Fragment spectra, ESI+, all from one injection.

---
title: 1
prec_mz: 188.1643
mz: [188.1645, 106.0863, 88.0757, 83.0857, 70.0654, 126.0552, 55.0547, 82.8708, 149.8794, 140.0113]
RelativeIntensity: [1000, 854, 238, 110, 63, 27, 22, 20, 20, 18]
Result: Tentatively Cyclohexyldiethanolamine, OCCN(CCO)C1CCCCC1 (C10H21NO2, [M+H]+). Class: Organonitrogen compounds. tR 0.5 min.
Peak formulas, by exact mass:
70.0654 C4H8N+
83.0857 C6H11+
88.0757 C4H10NO+
106.0863 C4H12NO2+ loss of C6H10
188.1645 precursor
Candidates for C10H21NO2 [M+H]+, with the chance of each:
Cyclohexyldiethanolamine, OCCN(CCO)C1CCCCC1, p=66%
not listed, p=34%

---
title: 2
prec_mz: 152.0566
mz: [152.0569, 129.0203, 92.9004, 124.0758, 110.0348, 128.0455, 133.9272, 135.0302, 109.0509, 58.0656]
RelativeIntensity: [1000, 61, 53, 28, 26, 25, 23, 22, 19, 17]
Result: Composition C5H6N5O+; not identified further. tR 0.4 min.

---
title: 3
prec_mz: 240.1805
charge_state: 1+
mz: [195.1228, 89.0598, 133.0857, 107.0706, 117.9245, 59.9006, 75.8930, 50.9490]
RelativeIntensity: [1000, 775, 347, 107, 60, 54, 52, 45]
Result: [M+NH4]+ of C10H22O5, probably 3,6,9,12-Tetraoxatetradecan-1-ol, CCOCCOCCOCCOCCO. Class: Organooxygen compounds. tR 0.5 min.
Peak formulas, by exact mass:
89.0598 C4H9O2+
107.0706 C4H11O3+ from *OCCOCCO
195.1228 C8H19O5+ loss of C2H7N
Candidates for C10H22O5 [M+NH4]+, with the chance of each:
3,6,9,12-Tetraoxatetradecan-1-ol, CCOCCOCCOCCOCCO, p=72%
not listed, p=28%

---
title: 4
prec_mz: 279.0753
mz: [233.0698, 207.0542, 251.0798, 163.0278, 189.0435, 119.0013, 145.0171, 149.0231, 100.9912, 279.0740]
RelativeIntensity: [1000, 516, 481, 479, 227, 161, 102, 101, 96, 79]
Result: Likely metal adduct ion. tR 0.5 min.

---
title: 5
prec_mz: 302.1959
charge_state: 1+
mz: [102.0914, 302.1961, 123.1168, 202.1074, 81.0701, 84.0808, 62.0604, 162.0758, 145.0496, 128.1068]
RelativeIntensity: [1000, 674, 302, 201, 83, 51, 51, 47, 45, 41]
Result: [M+H]+ of C15H27NO5; a weak lead is CC1(C)CC(OC(=O)CCC(=O)O)CC(C)(C)N1CCO or something close to it. tR 0.5 min.
Peak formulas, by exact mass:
62.0604 C2H8NO+
81.0701 C6H9+
84.0808 C5H10N+
102.0914 C5H12NO+
123.1168 C9H15+
128.1068 C7H14NO+
145.0496 C6H9O4+
162.0758 C6H12NO4+
202.1074 C9H16NO4+
302.1961 precursor
Candidates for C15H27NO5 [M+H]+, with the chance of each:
CC1(C)CC(O)CC(C)(C)N1CCOC(=O)CCC(=O)O, p=30%
CC1(C)CC(OC(=O)CCC(=O)O)CC(C)(C)N1CCO, p=30%
not listed, p=40%

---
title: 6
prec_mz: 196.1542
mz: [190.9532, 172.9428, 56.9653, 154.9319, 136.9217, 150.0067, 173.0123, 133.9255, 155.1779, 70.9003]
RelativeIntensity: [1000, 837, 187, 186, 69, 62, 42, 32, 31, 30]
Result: Likely inorganic or metal-containing ion. tR 0.4 min.

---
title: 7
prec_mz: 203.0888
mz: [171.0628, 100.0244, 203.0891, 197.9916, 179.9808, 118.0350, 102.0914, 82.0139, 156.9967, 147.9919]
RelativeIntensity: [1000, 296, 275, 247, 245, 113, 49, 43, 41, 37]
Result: C7H16NaO5+; most likely C7H16O5 as [M+Na]+. No structure assigned. This scan alone may not settle the call. tR 0.4 min.
Peak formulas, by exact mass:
171.0628 C6H12NaO4+ loss of CH4O
203.0891 precursor

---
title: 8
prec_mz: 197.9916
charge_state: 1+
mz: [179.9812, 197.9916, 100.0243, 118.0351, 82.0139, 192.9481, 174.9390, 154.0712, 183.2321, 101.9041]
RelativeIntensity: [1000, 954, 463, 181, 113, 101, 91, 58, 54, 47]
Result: Losses from the precursor: H2O to 179.9812, SO3 to 118.0351. tR 0.4 min.

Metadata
Source given for the study: environmental samples
Acquired on: Q Exactive
Method: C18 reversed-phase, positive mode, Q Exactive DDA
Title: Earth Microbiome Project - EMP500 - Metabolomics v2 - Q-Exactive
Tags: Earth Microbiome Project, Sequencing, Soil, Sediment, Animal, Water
